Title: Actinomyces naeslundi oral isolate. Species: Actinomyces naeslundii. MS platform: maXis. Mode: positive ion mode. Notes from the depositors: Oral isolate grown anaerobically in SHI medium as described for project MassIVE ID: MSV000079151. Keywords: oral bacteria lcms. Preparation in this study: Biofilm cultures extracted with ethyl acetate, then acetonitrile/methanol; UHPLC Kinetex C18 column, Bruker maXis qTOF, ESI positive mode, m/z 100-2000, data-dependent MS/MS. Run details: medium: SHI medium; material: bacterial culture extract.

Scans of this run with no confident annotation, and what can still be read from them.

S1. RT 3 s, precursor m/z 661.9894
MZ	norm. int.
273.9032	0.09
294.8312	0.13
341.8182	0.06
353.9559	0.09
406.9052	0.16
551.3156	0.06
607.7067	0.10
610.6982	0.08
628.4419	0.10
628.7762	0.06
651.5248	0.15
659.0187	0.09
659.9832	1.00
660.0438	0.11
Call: Reads as inorganic or metal-containing ion.

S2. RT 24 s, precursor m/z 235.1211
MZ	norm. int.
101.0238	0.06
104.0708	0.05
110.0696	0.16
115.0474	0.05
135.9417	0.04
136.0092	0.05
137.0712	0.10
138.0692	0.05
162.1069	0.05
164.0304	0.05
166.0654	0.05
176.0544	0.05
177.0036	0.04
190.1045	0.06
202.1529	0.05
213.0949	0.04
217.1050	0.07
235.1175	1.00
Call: Tentative composition C11H15N4O2+. This scan alone may not settle the call.

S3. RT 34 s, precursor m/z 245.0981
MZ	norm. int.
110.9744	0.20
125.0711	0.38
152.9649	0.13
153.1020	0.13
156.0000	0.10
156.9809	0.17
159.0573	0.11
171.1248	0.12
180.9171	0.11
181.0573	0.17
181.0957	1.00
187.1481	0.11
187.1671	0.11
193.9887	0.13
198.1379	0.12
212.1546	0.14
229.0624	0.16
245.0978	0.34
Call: C10H17N2O3S+; most likely C10H16N2O3S as [M+H]+. No structure assigned. This scan alone may not settle the call.
Annotated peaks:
229.0624: C9H13N2O3S+ (loss of CH4)
181.0957: C9H13N2O2+ (loss of CH4OS)
159.0573: C6H11N2OS+ (loss of C4H6O2)
153.1020: C8H13N2O+ (loss of C2H4O2S)
125.0711: C6H9N2O+
Chance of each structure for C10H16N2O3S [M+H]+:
Cyclo(L-Pro-OMet), C[S+]([O-])CCC1NC(=O)C2CCCN2C1=O 44%
not listed 56%

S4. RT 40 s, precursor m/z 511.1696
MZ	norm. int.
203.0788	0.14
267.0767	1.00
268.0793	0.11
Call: Tentative composition C20H32N4NaO6S2+. Likely class: Carboxylic acids and derivatives.

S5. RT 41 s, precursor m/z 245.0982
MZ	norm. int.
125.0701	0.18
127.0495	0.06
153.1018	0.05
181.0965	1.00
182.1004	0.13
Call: [M+H]+ of C10H16N2O3S; a weak lead is Cyclo(L-Pro-OMet), C[S+]([O-])CCC1NC(=O)C2CCCN2C1=O or something close to it.
Annotated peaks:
181.0965: C9H13N2O2+ (loss of CH4OS)
153.1018: C8H13N2O+ (loss of C2H4O2S)
127.0495: C5H7N2O2+
125.0701: C6H9N2O+
Chance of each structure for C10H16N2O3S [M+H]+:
Cyclo(L-Pro-OMet), C[S+]([O-])CCC1NC(=O)C2CCCN2C1=O 59%
not listed 41%

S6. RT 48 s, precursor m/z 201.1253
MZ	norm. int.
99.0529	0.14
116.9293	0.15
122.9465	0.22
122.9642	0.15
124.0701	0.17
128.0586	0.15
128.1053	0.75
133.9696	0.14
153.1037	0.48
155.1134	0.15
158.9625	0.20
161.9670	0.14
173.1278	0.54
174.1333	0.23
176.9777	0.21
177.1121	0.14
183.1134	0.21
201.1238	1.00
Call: Tentative composition C9H17N2O3+. This spectrum alone may not be enough to confirm it. Some main peaks are unassigned, so the spectrum may be mixed.

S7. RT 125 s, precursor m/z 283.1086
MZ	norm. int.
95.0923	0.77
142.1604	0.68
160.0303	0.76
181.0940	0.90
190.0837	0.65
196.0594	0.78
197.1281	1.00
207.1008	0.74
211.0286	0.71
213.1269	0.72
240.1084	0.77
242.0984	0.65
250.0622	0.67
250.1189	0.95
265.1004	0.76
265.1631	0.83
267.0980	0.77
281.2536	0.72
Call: Tentative composition C14H16N2NaO3+. Another ion of the same compound would help confirm this.

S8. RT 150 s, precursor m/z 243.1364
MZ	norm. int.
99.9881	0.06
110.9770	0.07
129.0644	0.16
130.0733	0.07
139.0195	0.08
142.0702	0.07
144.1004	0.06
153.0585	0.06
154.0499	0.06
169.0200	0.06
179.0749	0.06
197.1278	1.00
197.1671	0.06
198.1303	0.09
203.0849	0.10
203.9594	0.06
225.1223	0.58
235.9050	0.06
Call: Tentative composition C11H19N2O4+. This scan alone may not settle the call.
Annotated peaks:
225.1223: C11H17N2O3+ (loss of H2O)
197.1278: C10H17N2O2+ (loss of CH2O2)
154.0499: C7H8NO3+ (loss of C4H11NO)
144.1004: C7H14NO2+ (loss of C4H5NO2)
129.0644: C5H9N2O2+

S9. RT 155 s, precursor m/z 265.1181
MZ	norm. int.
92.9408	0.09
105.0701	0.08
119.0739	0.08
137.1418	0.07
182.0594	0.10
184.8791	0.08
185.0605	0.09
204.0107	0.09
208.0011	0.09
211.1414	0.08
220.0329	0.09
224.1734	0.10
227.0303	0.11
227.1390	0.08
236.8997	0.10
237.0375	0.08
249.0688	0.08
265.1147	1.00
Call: Tentative composition C11H18N2NaO4+. Another ion of the same compound would help confirm this.

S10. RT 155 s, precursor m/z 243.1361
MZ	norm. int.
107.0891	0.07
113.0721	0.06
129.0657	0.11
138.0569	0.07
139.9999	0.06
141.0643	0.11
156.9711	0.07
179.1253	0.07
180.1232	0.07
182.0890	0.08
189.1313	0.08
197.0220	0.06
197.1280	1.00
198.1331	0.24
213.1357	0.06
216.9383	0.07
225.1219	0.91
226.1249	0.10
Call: Tentative composition C11H19N2O4+.
Annotated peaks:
225.1219: C11H17N2O3+ (loss of H2O)
197.1280: C10H17N2O2+ (loss of CH2O2)
141.0643: C6H9N2O2+
129.0657: C5H9N2O2+

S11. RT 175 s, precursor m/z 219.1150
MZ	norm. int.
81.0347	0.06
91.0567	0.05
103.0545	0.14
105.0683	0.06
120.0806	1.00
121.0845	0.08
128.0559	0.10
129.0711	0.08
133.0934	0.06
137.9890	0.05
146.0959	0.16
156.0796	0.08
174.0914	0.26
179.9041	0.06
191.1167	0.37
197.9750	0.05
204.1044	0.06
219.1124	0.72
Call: Tentative composition C12H15N2O2+.
Annotated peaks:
219.1124: C12H15N2O2+ (precursor)
191.1167: C11H15N2O+ (loss of CO)
174.0914: C11H12NO+ (loss of CH3NO)
156.0796: C11H10N+ (loss of CH5NO2)
146.0959: C10H12N+ (loss of C2H3NO2)
120.0806: C8H10N+ (loss of C4H5NO2)
103.0545: C8H7+

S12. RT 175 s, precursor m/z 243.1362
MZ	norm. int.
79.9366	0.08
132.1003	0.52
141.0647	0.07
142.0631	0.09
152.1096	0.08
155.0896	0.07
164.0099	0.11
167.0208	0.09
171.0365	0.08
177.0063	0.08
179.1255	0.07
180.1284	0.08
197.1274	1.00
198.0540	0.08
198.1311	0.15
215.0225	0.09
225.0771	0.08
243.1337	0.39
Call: Tentative composition C11H19N2O4+.
Annotated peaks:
243.1337: C11H19N2O4+ (precursor)
197.1274: C10H17N2O2+ (loss of CH2O2)
141.0647: C6H9N2O2+
Chance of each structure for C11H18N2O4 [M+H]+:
Pyroglutamylleucine, CC(C)CC(NC(=O)C1CCC(=O)N1)C(=O)O 32%
PyroglutamylIsoleucine, CCC(C)C(NC(=O)C1CCC(=O)N1)C(=O)O 7%
not listed 61%

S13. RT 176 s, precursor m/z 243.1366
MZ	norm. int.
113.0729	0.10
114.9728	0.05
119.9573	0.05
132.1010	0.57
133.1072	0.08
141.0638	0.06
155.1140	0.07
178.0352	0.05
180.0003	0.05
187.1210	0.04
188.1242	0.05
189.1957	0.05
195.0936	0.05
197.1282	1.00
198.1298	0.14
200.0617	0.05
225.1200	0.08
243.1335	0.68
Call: C11H19N2O4+; most likely C11H18N2O4 as [M+H]+. No structure assigned. This scan alone may not settle the call.
Annotated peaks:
243.1335: C11H19N2O4+ (precursor)
197.1282: C10H17N2O2+ (loss of CH2O2)
132.1010: C6H14NO2+
Chance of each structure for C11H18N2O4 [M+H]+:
Pyroglutamylleucine, CC(C)CC(NC(=O)C1CCC(=O)N1)C(=O)O 24%
PyroglutamylIsoleucine, CCC(C)C(NC(=O)C1CCC(=O)N1)C(=O)O 6%
not listed 70%

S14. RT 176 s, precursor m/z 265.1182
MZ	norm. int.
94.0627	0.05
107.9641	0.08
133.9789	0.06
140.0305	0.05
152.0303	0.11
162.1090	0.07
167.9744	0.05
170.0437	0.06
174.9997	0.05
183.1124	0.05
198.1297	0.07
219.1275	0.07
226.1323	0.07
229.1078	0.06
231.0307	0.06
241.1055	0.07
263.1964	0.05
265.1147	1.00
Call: Tentative composition C11H18N2NaO4+. Another ion of the same compound would help confirm this.

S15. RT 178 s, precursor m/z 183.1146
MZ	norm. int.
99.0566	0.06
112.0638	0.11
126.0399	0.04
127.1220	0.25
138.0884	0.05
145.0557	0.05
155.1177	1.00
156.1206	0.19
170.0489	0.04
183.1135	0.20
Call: C9H15N2O2+; most likely C9H14N2O2 as [M+H]+. No structure assigned.
Annotated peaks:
183.1135: C9H15N2O2+ (precursor)
155.1177: C8H15N2O+ (loss of CO)
127.1220: C7H15N2+ (loss of C2O2)

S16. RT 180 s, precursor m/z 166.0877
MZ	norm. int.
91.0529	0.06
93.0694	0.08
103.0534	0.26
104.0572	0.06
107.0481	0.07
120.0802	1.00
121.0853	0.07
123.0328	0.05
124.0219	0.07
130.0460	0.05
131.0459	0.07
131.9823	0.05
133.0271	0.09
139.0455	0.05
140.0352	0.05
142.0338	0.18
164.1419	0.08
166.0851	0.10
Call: C9H12NO2+; most likely C9H11NO2 as [M+H]+. No structure assigned.
Annotated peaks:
166.0851: C9H12NO2+ (precursor)
120.0802: C8H10N+ (loss of CH2O2)
107.0481: C7H7O+ (loss of C2H5NO)
103.0534: C8H7+ (loss of CH5NO2)
93.0694: C7H9+ (loss of C2H3NO2)
91.0529: C7H7+ (loss of C2H5NO2)
Chance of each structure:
Phenylalanine, NC(Cc1ccccc1)C(=O)O as [M+H]+ 10%
Cinnamic acid, O=C(O)C=Cc1ccccc1 as [M+NH4]+ 8%
not listed 82%

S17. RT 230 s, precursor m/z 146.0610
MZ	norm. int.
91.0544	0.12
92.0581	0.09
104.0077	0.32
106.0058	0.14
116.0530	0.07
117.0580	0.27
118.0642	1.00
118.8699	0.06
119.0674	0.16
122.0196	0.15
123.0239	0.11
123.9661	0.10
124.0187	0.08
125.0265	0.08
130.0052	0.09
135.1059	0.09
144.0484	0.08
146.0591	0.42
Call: Composition C9H8NO+; not identified further.

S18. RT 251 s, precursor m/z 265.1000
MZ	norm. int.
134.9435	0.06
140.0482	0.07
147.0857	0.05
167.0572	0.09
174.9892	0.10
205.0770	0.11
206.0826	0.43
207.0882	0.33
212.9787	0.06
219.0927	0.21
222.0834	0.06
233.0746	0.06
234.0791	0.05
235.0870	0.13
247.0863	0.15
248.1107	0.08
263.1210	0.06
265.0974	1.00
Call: Tentative composition C16H13N2O2+.

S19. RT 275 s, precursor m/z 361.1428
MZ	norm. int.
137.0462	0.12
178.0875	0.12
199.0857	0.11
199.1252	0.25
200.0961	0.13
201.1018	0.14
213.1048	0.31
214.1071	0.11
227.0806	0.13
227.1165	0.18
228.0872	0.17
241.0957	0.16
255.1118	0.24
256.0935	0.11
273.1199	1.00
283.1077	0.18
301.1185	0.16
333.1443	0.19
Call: Tentative composition C18H21N2O6+. This scan alone may not settle the call.

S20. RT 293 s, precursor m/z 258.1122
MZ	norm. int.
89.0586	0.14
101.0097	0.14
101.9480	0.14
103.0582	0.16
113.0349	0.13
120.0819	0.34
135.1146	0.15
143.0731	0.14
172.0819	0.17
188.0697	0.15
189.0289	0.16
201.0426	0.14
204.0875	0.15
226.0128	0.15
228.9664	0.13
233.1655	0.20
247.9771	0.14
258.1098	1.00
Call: Tentative composition C13H17NNaO3+. Another ion of the same compound would help confirm this. Some main peaks are unassigned, so the spectrum may be mixed.

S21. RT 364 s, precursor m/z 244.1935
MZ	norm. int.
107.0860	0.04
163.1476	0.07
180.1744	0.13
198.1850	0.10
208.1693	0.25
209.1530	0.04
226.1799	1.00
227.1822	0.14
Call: C13H26NO3+; most likely C13H25NO3 as [M+H]+. No structure assigned. This scan alone may not settle the call.
Annotated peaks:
226.1799: C13H24NO2+ (loss of H2O)
209.1530: C13H21O2+ (loss of H2O + NH3)
208.1693: C13H22NO+ (loss of 2 H2O)
198.1850: C12H24NO+ (loss of CH2O2)
180.1744: C12H22N+ (loss of CH2O2 + H2O)
163.1476: C12H19+ (loss of CH7NO3)
107.0860: C8H11+

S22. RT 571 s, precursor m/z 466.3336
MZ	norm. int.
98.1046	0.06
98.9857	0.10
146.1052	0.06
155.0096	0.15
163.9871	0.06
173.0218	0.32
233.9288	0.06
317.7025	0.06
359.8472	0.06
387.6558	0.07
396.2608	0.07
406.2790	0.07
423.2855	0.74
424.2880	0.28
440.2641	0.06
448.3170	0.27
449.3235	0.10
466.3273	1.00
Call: C23H49NO6P+; most likely C23H48NO6P as [M+H]+. No structure assigned. This scan alone may not settle the call.
Annotated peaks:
466.3273: C23H49NO6P+ (precursor)
448.3170: C23H47NO5P+ (loss of H2O)
423.2855: C21H44O6P+ (loss of C2H5N)
155.0096: C3H8O5P+

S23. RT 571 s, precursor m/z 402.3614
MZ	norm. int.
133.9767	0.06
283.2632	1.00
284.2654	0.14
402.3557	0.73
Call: Tentative composition C23H48NO4+. This scan alone may not settle the call.
Annotated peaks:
402.3557: C23H48NO4+ (precursor)
283.2632: C18H35O2+
Chance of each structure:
2-hexadecanoyloxyethyl-bis(2-hydroxyethyl)-methylazanium, CCCCCCCCCCCCCCCC(=O)OCC[N+](C)(CCO)CCO as [M]+ 39%
2-[2-[2-(methylamino)ethoxy]ethoxy]ethyl hexadecanoate, CCCCCCCCCCCCCCCC(=O)OCCOCCOCCNC as [M+H]+ 4%
not listed 57%

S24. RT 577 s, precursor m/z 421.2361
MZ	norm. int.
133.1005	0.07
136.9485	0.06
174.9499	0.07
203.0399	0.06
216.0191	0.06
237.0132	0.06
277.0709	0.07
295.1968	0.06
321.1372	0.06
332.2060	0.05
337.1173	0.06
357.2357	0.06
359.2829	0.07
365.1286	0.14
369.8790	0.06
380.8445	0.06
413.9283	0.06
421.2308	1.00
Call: Tentative composition C18H39NaO7P+.

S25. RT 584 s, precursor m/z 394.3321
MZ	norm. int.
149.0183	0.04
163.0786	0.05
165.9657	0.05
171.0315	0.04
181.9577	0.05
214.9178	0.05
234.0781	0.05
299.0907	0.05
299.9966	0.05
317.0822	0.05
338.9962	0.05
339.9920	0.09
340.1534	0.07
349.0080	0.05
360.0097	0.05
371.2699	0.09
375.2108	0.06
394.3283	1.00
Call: Tentative composition C22H45NNaO3+. Another ion of the same compound would help confirm this.
